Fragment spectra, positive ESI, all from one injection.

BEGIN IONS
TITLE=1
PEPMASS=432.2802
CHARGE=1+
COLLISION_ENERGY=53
432.280 100 C18H42NO10+ precursor
415.254 79 C18H39O10+ (NH3 lost)
89.060 52 C4H9O2+
115.865 13
216.851 13
121.877 13
94.881 12
END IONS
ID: [M+NH4]+ of C18H38O10, probably Nonaethylene glycol, OCCOCCOCCOCCOCCOCCOCCOCCOCCO. A better scan would help confirm this. Confidence 0.81. Observed at 2.8 min.
Chance of each structure for C18H38O10 [M+NH4]+: Nonaethylene glycol, OCCOCCOCCOCCOCCOCCOCCOCCOCCO (0.81); other (0.19)

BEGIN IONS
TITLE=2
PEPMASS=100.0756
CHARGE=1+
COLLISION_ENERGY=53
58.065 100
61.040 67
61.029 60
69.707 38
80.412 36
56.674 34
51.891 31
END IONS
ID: Ion formula C5H10NO+; adduct and structure open. A better scan would help confirm this. Some main peaks are unassigned, so the spectrum may be mixed. Observed at 2.8 min.

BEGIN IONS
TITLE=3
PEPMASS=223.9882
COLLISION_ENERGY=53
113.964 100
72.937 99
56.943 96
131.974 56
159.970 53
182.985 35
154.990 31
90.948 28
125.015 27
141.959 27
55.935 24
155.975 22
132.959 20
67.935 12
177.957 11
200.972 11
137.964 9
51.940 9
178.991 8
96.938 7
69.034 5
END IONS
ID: Likely inorganic or metal-containing ion. Confidence 0.80. The spectrum may be mixed. Observed at 2.8 min.

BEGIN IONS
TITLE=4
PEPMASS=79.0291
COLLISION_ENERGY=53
52.019 100 C3H2N+ (HCN lost)
79.029 20 C4H3N2+ precursor
68.305 10
53.535 9
53.735 9
50.381 8
53.057 8
END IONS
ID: C4H3N2+; most likely C4H2N2 as [M+H]+. No structure assigned. A better scan would help confirm this. Confidence 0.87. Observed at 2.8 min.
Chance of each structure for C4H2N2 [M+H]+: fumaronitrile, N#CC=CC#N (0.33); other (0.67)

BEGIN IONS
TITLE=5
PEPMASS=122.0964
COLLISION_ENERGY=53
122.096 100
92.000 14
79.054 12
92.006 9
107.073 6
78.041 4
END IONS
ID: C8H12N+; most likely C8H11N as [M+H]+. No structure assigned. Observed at 2.8 min.

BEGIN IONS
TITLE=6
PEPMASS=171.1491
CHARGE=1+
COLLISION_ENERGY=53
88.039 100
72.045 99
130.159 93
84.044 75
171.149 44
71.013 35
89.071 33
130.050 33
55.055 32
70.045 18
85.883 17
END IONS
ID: Ion formula C9H19N2O+; adduct and structure open. A better scan would help confirm this. Some main peaks are unassigned, so the spectrum may be mixed. Observed at 2.8 min.

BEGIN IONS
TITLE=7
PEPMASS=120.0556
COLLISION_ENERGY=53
52.019 100 C3H2N+ (C3H4N2 lost)
79.029 49 C4H3N2+ (C2H3N lost)
117.209 19
50.811 13
50.784 13
END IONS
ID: Ion formula C6H6N3+; adduct and structure open. Confidence 1.00. Observed at 2.8 min.

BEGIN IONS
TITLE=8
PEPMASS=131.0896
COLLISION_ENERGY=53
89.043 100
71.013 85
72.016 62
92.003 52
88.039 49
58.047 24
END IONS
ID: Ion formula C6H12NO2+; adduct and structure open. What was isolated is the M+1 isotope of that ion. The spectrum may be mixed. Observed at 2.8 min.

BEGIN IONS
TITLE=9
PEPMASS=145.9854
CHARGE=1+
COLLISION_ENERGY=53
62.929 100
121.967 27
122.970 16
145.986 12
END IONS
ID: Likely inorganic or metal-containing ion. Confidence 0.80. Observed at 2.9 min.

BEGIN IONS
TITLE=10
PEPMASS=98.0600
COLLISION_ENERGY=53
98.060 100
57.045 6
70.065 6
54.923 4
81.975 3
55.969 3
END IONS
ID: Ion formula C5H8NO+; adduct and structure open. This ion alone may not settle the call. Observed at 2.9 min.

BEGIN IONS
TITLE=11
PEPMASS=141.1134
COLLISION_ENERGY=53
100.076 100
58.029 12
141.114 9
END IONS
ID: Best ion formula, uncertain: C6H13N4+. Observed at 2.9 min.

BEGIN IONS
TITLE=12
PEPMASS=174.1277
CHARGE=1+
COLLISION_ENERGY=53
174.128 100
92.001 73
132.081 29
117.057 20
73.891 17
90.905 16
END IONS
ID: C12H16N+; most likely C12H15N as [M+H]+. No structure assigned. Observed at 2.9 min.

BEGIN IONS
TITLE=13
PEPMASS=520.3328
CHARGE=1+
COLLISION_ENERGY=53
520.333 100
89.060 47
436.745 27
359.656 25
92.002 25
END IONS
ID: [M+NH4]+ of C22H46O12; best candidate, uncertain: undecaethylene glycol, OCCOCCOCCOCCOCCOCCOCCOCCOCCOCCOCCO. Observed at 2.9 min.

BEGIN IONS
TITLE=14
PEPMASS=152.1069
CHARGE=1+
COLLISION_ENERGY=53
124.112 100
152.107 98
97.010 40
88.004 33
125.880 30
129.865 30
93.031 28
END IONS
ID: Best ion formula, uncertain: C9H14NO+. Observed at 2.9 min.

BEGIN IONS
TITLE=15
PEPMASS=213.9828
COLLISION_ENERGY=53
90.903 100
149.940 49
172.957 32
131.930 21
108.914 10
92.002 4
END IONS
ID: Likely inorganic or metal-containing ion. Confidence 0.80. Observed at 3.0 min.

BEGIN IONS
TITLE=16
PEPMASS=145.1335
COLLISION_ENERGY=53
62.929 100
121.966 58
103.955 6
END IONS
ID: Ion formula C7H17N2O+; adduct and structure open. This ion alone may not settle the call. Some main peaks are unassigned, so the spectrum may be mixed. The spectrum may be mixed. Observed at 3.0 min.

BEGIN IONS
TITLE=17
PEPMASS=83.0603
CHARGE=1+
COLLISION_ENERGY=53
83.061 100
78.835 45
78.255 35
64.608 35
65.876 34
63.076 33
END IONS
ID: Best ion formula, uncertain: C4H7N2+. A better scan would help confirm this. Some main peaks are unassigned, so the spectrum may be mixed. Observed at 3.0 min.

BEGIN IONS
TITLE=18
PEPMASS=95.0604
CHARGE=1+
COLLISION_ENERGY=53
54.034 100 C3H4N+ (C2H3N lost)
END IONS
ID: Ion formula C5H7N2+; adduct and structure open. Confidence 1.00. Observed at 3.0 min.

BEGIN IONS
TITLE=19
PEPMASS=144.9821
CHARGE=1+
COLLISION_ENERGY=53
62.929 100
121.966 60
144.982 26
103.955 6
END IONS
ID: Likely inorganic or metal-containing ion. Confidence 0.80. Observed at 3.0 min.

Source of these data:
Acquired on: Thermo Q Exactive Orbitrap
Run type: blank
Title: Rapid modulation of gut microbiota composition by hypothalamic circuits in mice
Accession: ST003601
